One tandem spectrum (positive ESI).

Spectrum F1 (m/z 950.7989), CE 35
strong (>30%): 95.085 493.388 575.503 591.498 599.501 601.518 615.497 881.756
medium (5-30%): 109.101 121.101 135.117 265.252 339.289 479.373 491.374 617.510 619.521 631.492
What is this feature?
Tentative composition C57H108NO9+. Likely class: Glycerolipids. A better scan would help confirm this. Confidence 0.86. It comes off at 9.0 min.
Fragment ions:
- 95.085: C7H11+
- 109.101: C8H13+
- 121.101: C9H13+
- 135.117: C10H15+
- 265.252: C18H33O+
- 339.289: C21H39O3+
- 479.373: C29H51O5+
- 491.374: C33H49NO2+•
- 493.388: C30H53O5+
- 575.503: C37H67O4+
- 591.498: C37H67O5+
- 601.518: C39H69O4+

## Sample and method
Species: Homo sapiens
Acquired on: Obitrap ID-X Tribrid
Run details: method: reversed-phase C18, positive ESI, lipidomics; clinical group: deceased body donor; time: 2-10 days (fresh, pre-placement); decomposition stage: Fresh; material: tibial bone
Study: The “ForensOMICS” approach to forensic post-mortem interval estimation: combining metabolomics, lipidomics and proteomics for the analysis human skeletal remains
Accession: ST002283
